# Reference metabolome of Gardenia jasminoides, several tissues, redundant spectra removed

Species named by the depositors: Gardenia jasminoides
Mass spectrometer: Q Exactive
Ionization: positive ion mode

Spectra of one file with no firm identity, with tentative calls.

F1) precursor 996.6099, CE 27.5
69.071|94 C5H9+; 71.086|182 C5H11+; 73.029|41 C3H5O2+;
79.055|112 C6H7+; 81.034|69 C5H5O+; 81.071|241 C6H9+;
83.050|43 C5H7O+; 83.086|139 C6H11+; 85.029|148 C4H5O2+;
85.102|122 C6H13+; 91.040|62 C3H7O3+; 91.055|78 C7H7+;
93.070|73 C7H9+; 95.086|205 C7H11+; 97.029|64 C5H5O2+;
97.102|125 C7H13+; 107.086|62 C8H11+; 109.102|411 C8H13+;
119.086|47 C9H11+; 125.096|109 C8H13O+; 163.111|55 C11H15O+;
173.118|104 C9H17O3+; 199.133|70 C11H19O3+; 209.117|54;
227.128|82 C12H19O4+; 229.144|427 C12H21O4+; 239.237|45 C16H31O+;
283.153|41; 301.164|213 C15H25O6+; 313.273|1000 C19H37O3+;
399.238|138 C21H35O7+; 455.373|132 C27H51O5+; 467.373|385 C28H51O5+;
539.394|152; 557.403|47; 637.467|478 C37H65O8+
Identity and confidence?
Ion formula probably C49H90NO19+. Confidence 0.63.

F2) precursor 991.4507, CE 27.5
69.071|15 C5H9+; 79.055|21 C6H7+; 81.071|52 C6H9+;
85.029|16 C4H5O2+; 91.055|16 C7H7+; 93.070|37 C7H9+;
95.086|91 C7H11+; 97.029|15 C5H5O2+; 105.070|23 C8H9+;
107.086|53 C8H11+; 109.102|41 C8H13+; 119.011|57 C5H4NaO2+;
119.086|37 C9H11+; 121.101|45 C9H13+; 123.117|25 C9H15+;
133.101|29 C10H13+; 135.117|29 C10H15+; 137.133|19 C10H17+;
145.102|19 C11H13+; 147.117|22 C11H15+; 149.133|30 C11H17+;
175.149|17 C13H19+; 185.042|27 C6H10NaO5+; 189.164|37 C14H21+;
191.180|19 C14H23+; 201.164|43 C15H21+; 203.180|24 C15H23+;
205.196|18 C15H25+; 215.016|79 C6H8NaO7+; 215.180|36 C16H23+;
331.028|44 C10H12NaO11+; 373.038|154 C12H14NaO12+; 391.049|148 C12H16NaO13+;
623.393|58 C36H56NaO7+; 641.403|76 C36H58NaO8+; 991.451|1000 C48H72NaO20+ (precursor)
What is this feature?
Ion C48H72NaO20+, likely [M+Na]+ of C48H72O20; structure open. Confidence 0.75.
Structure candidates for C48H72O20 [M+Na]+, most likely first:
- COC1(C(=O)O)OC2C(C(=O)O)OC(OC3CCC4(C)C(CCC5(C)C4CC=C4C6CC(C)(C)CCC6(C(=O)OC6OC(CO)C(O)C(O)C6O)CCC45C)C3(C)C)C(O)C2OC1OCC(=O)O 10%
- COC(=O)COC1OC2C(O)C(OC3CCC4(C)C(CCC5(C)C4CC=C4C6CC(C)(C)CCC6(C(=O)OC6OC(CO)C(O)C(O)C6O)CCC45C)C3(C)C)OC(C(=O)O)C2OC1(O)C(=O)O 3%
- other 87%

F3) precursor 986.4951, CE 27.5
69.071|79 C5H9+; 81.071|195 C6H9+; 83.086|55 C6H11+;
93.070|139 C7H9+; 95.086|388 C7H11+; 105.070|88 C8H9+;
107.086|225 C8H11+; 109.102|265 C8H13+; 119.086|181 C9H11+;
121.101|254 C9H13+; 123.117|146 C9H15+; 129.018|59 C5H5O4+;
133.101|158 C10H13+; 135.117|187 C10H15+; 137.132|91 C10H17+;
145.101|64 C11H13+; 147.117|121 C11H15+; 149.133|193 C11H17+;
161.133|86 C12H17+; 163.148|69 C12H19+; 175.148|73 C13H19+;
177.164|70 C13H21+; 189.164|256 C14H21+; 191.179|522 C14H23+;
201.164|299 C15H21+; 203.180|340 C15H23+; 205.195|268 C15H25+;
215.180|132 C16H23+; 217.195|84 C16H25+; 235.169|55 C15H23O2+;
247.169|208 C16H23O2+; 249.185|58 C16H25O2+; 261.185|83 C17H25O2+;
351.056|56 C12H15O12+; 393.352|148 C29H45+; 439.357|1000 C30H47O2+
Identity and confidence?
Tentatively COC(=O)COC1OC2C(O)C(OC3CCC4(C)C(CCC5(C)C4CC=C4C6CC(C)(C)CCC6(C(=O)OC6OC(CO)C(O)C(O)C6O)CCC45C)C3(C)C)OC(C(=O)O)C2OC1(O)C(=O)O or a related isomer (C48H72O20, [M+NH4]+). Likely class: Prenol lipids. Confidence 0.51.

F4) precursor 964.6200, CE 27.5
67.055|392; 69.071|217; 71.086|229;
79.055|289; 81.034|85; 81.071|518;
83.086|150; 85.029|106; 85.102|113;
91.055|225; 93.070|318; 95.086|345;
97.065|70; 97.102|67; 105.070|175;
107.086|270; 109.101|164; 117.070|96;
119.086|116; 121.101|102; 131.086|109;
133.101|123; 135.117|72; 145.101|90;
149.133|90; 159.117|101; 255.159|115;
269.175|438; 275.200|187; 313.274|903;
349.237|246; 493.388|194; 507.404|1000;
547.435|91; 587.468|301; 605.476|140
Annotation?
By mass alone: 159.117 C12H15+, 149.133 C11H17+, 145.101 C11H13+, 135.117 C10H15+, 133.101 C10H13+, 131.086 C10H11+, 121.101 C9H13+, 119.086 C9H11+, 117.070 C9H9+, 109.101 C8H13+, 107.086 C8H11+, 105.070 C8H9+, 97.102 C7H13+, 97.065 C6H9O+, 95.086 C7H11+, 93.070 C7H9+, 91.055 C7H7+, 85.102 C6H13+, 85.029 C4H5O2+, 83.086 C6H11+, 81.071 C6H9+, 81.034 C5H5O+, 79.055 C6H7+. Commonly read as 91.055 (benzyl or tropylium), though other structures fit. Formula: undetermined. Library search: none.

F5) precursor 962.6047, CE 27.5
67.052|42; 67.055|146 C5H7+; 69.034|55 C4H5O+;
69.071|164 C5H9+; 71.086|114 C5H11+; 79.055|103 C6H7+;
81.034|51 C5H5O+; 81.071|150 C6H9+; 83.086|99 C6H11+;
85.029|37; 85.102|81 C6H13+; 91.055|79 C7H7+;
93.070|100 C7H9+; 95.050|33; 95.086|122 C7H11+;
97.029|81 C5H5O2+; 97.102|99 C7H13+; 105.070|71 C8H9+;
107.050|39; 107.086|77 C8H11+; 109.102|81 C8H13+;
119.086|60 C9H11+; 121.102|34; 125.096|64 C8H13O+;
131.086|46 C10H11+; 133.101|36; 145.101|34;
147.081|42 C10H11O+; 223.133|137 C13H19O3+; 227.128|35;
273.185|97 C18H25O2+; 291.195|666 C18H27O3+; 313.274|642 C19H37O3+;
365.232|599 C21H33O5+; 523.400|53; 603.462|1000 C37H63O6+
Which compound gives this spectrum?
Ion formula probably C49H88NO17+. Confidence 0.56.

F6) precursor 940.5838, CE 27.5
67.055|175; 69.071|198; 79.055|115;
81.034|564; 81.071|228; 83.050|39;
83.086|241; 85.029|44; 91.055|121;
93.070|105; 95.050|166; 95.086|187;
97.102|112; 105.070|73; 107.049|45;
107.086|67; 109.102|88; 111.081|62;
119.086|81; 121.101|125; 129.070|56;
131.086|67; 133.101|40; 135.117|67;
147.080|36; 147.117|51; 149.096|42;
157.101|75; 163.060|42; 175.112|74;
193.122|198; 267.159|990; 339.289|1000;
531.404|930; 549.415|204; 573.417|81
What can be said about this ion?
By mass alone: 147.117 C11H15+, 135.117 C10H15+, 131.086 C10H11+, 129.070 C10H9+, 121.101 C9H13+, 119.086 C9H11+, 111.081 C7H11O+, 109.102 C8H13+, 107.086 C8H11+, 105.070 C8H9+, 97.102 C7H13+, 95.086 C7H11+, 95.050 C6H7O+, 93.070 C7H9+, 91.055 C7H7+, 83.086 C6H11+, 81.071 C6H9+, 81.034 C5H5O+. Formula: undetermined. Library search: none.

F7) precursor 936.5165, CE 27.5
67.055|719 C5H7+; 69.071|394 C5H9+; 79.055|796 C6H7+;
81.034|886 C5H5O+; 81.071|902 C6H9+; 83.050|285 C5H7O+;
83.086|432 C6H11+; 85.029|439 C4H5O2+; 91.055|754 C7H7+;
93.070|665 C7H9+; 95.050|429 C6H7O+; 95.086|378 C7H11+;
97.065|219 C6H9O+; 105.070|610 C8H9+; 107.086|506 C8H11+;
119.086|471 C9H11+; 121.101|271 C9H13+; 131.086|350 C10H11+;
133.101|405 C10H13+; 145.101|236 C11H13+; 147.117|321 C11H15+;
149.096|235 C10H13O+; 157.101|222 C12H13+; 175.112|251 C12H15O+;
193.122|662 C12H17O2+; 211.133|838 C12H19O3+; 227.128|271 C12H19O4+;
267.159|435 C15H23O4+; 269.175|253 C15H25O4+; 275.201|502 C18H27O2+;
285.170|862 C15H25O5+; 349.237|530 C21H33O4+; 461.290|371 C27H41O6+;
479.300|821 C27H43O7+; 541.352|404; 559.363|1000 C33H51O7+
Best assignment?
Ion formula probably C45H78NO19+. Confidence 0.63.

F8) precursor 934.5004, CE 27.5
67.055|551 C5H7+; 69.071|312 C5H9+; 79.055|514 C6H7+;
81.034|478 C5H5O+; 81.071|585 C6H9+; 83.050|184 C5H7O+;
83.086|284 C6H11+; 85.029|268 C4H5O2+; 91.055|513 C7H7+;
93.071|461 C7H9+; 95.050|235 C6H7O+; 95.086|263 C7H11+;
97.102|195 C7H13+; 105.070|437 C8H9+; 107.086|349 C8H11+;
109.102|181 C8H13+; 117.070|162 C9H9+; 119.086|318 C9H11+;
121.101|184 C9H13+; 131.086|206 C10H11+; 133.101|247 C10H13+;
145.101|223 C11H13+; 163.112|198 C11H15O+; 193.122|211 C12H17O2+;
211.133|301 C12H19O3+; 227.128|235 C12H19O4+; 267.160|301 C15H23O4+;
275.201|181 C18H27O2+; 283.154|562 C15H23O5+; 285.170|320 C15H25O5+;
291.196|645 C18H27O3+; 349.238|239 C21H33O4+; 365.232|395 C21H33O5+;
477.284|365; 557.348|1000 C33H49O7+; 575.359|755 C33H51O8+
Identity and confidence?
Ion C45H76NO19+, likely [M+NH4]+ of C45H72O19; structure open. Confidence 0.81.

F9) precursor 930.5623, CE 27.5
67.055|505 C5H7+; 69.071|59 C5H9+; 71.050|49 C4H7O+;
71.086|204 C5H11+; 79.055|69 C6H7+; 81.034|58 C5H5O+;
81.071|174 C6H9+; 83.086|131 C6H11+; 85.029|69 C4H5O2+;
85.102|99 C6H13+; 87.045|378 C4H7O2+; 91.040|36;
91.055|49 C7H7+; 93.070|42 C7H9+; 95.086|155 C7H11+;
97.029|55 C5H5O2+; 97.102|106 C7H13+; 99.044|62 C5H7O2+;
107.086|38; 109.102|492 C8H13+; 119.086|47 C9H11+;
125.096|58 C8H13O+; 155.107|44 C9H15O2+; 173.117|148 C9H17O3+;
199.133|57 C11H19O3+; 229.143|569 C12H21O4+; 239.235|35;
267.159|42 C15H23O4+; 313.274|684 C19H37O3+; 315.180|117 C16H27O6+;
341.269|63 C20H37O4+; 455.374|91 C27H51O5+; 467.373|1000 C28H51O5+
Best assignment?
Ion C44H84NO19+, likely [M+NH4]+ of C44H80O19; structure open. Confidence 0.82.

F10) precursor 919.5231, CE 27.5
67.055|11 C5H7+; 69.034|27 C4H5O+; 71.050|7 C4H7O+;
71.086|10 C5H11+; 73.029|25 C3H5O2+; 79.055|9 C6H7+;
81.034|28 C5H5O+; 81.071|16 C6H9+; 83.086|9 C6H11+;
85.029|45 C4H5O2+; 91.040|27 C3H7O3+; 91.055|11 C7H7+;
93.070|8 C7H9+; 95.086|12 C7H11+; 97.029|36 C5H5O2+;
99.045|9 C5H7O2+; 101.024|15 C4H5O3+; 105.070|8 C8H9+;
121.101|8 C9H13+; 127.039|15 C6H7O3+; 149.096|9 C10H13O+;
185.042|9 C6H10NaO5+; 193.123|7 C12H17O2+; 203.054|7 C6H12NaO6+;
243.084|14 C9H16NaO6+; 283.152|23 C13H24NaO5+; 313.274|11 C19H37O3+;
347.095|23 C12H20NaO10+; 365.107|11 C12H22NaO11+; 405.137|48 C15H26NaO11+;
497.308|53 C25H46NaO8+; 501.231|91 C22H38NaO11+; 659.361|56 C31H56NaO13+;
663.283|97; 757.468|26; 919.523|1000 C44H80NaO18+ (precursor)
Annotation?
Ion C44H80NaO18+, likely [M+Na]+ of C44H80O18; structure open. Likely class: Saccharolipids. Confidence 0.93.

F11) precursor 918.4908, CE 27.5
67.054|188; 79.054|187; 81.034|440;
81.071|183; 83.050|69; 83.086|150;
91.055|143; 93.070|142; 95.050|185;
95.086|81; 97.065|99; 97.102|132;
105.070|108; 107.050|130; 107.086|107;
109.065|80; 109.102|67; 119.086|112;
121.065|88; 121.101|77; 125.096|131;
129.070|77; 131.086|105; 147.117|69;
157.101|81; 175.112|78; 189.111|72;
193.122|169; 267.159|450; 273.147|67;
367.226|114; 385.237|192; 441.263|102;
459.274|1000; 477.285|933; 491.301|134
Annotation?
By mass alone: 157.101 C12H13+, 147.117 C11H15+, 131.086 C10H11+, 129.070 C10H9+, 125.096 C8H13O+, 121.101 C9H13+, 121.065 C8H9O+, 119.086 C9H11+, 109.102 C8H13+, 109.065 C7H9O+, 107.086 C8H11+, 107.050 C7H7O+, 105.070 C8H9+, 97.102 C7H13+, 97.065 C6H9O+, 95.086 C7H11+, 95.050 C6H7O+, 93.070 C7H9+, 91.055 C7H7+, 83.086 C6H11+, 83.050 C5H7O+, 81.071 C6H9+, 81.034 C5H5O+, 79.054 C6H7+, 67.054 C5H7+. Formula: undetermined. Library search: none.

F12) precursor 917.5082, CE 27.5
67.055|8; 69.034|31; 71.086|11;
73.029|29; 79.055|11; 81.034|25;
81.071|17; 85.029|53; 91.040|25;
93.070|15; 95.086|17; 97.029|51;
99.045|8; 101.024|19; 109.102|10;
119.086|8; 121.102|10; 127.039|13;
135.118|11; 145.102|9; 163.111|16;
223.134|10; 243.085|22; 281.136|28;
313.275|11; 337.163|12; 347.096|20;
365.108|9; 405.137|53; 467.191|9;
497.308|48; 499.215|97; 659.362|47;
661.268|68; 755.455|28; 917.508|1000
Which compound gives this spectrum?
By mass alone: 145.102 C11H13+, 135.118 C10H15+, 127.039 C6H7O3+, 121.102 C9H13+, 109.102 C8H13+, 101.024 C4H5O3+, 99.045 C5H7O2+, 97.029 C5H5O2+, 95.086 C7H11+, 93.070 C7H9+, 91.040 C3H7O3+, 85.029 C4H5O2+. Formula: undetermined. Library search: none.

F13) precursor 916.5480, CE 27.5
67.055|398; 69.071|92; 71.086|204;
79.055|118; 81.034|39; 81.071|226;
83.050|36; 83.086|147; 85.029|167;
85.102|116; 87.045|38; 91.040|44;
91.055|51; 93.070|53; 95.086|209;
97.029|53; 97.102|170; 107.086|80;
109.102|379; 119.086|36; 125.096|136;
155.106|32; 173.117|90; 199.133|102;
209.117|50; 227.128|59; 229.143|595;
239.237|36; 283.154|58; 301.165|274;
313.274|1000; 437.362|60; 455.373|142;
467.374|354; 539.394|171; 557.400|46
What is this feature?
By mass alone: 173.117 C9H17O3+, 125.096 C8H13O+, 109.102 C8H13+, 107.086 C8H11+, 97.102 C7H13+, 97.029 C5H5O2+, 95.086 C7H11+, 93.070 C7H9+, 91.055 C7H7+, 85.102 C6H13+, 85.029 C4H5O2+, 83.086 C6H11+. Formula: undetermined. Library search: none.

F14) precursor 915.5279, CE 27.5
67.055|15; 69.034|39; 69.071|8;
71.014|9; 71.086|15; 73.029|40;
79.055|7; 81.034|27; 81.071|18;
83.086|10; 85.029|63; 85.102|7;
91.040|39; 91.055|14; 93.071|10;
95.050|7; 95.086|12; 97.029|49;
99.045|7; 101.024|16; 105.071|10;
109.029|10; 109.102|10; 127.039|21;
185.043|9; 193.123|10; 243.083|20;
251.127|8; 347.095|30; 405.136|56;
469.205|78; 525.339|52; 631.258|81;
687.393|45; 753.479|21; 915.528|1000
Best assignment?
Neutral losses: C6H10O5 to 753.479. By mass alone: 109.102 C8H13+, 109.029 C6H5O2+, 105.071 C8H9+, 101.024 C4H5O3+, 99.045 C5H7O2+, 97.029 C5H5O2+, 95.086 C7H11+, 93.071 C7H9+, 91.040 C3H7O3+, 85.102 C6H13+, 85.029 C4H5O2+, 83.086 C6H11+, 81.034 C5H5O+, 79.055 C6H7+. Formula: undetermined. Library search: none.

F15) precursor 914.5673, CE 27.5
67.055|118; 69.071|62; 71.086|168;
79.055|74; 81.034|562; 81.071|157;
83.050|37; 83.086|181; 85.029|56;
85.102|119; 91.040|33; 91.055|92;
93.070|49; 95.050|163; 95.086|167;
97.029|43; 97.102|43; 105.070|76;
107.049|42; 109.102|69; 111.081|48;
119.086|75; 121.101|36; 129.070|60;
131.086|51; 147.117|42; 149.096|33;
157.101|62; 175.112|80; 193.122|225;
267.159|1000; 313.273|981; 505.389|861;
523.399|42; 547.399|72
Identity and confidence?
By mass alone: 157.101 C12H13+, 131.086 C10H11+, 129.070 C10H9+, 119.086 C9H11+, 109.102 C8H13+, 105.070 C8H9+, 95.086 C7H11+, 95.050 C6H7O+, 91.055 C7H7+, 85.102 C6H13+, 85.029 C4H5O2+, 83.086 C6H11+, 81.071 C6H9+, 81.034 C5H5O+, 79.055 C6H7+. Formula: undetermined. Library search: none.

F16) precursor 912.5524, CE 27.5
67.055|163 C5H7+; 69.071|76 C5H9+; 71.086|184 C5H11+;
79.055|159 C6H7+; 81.034|187 C5H5O+; 81.071|225 C6H9+;
83.050|87 C5H7O+; 83.086|115 C6H11+; 85.029|113 C4H5O2+;
85.102|113 C6H13+; 91.055|95 C7H7+; 93.070|159 C7H9+;
95.086|212 C7H11+; 97.029|104 C5H5O2+; 107.050|146 C7H7O+;
107.086|82 C8H11+; 109.102|78 C8H13+; 111.044|155 C6H7O2+;
119.086|79 C9H11+; 121.101|74 C9H13+; 135.117|126 C10H15+;
145.101|143 C11H13+; 153.127|83 C10H17O+; 163.112|264 C11H15O+;
173.096|69 C12H13O+; 191.107|91 C12H15O2+; 209.117|87 C12H17O3+;
223.133|163 C13H19O3+; 241.143|239 C13H21O4+; 265.143|136 C15H21O4+;
283.154|284 C15H23O5+; 313.273|734 C19H37O3+; 315.180|450 C16H27O6+;
503.373|123; 521.384|1000 C31H53O6+; 553.410|612 C32H57O7+
Best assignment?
Ion C44H82NO18+, likely [M+NH4]+ of C44H78O18; structure open. Confidence 0.81.
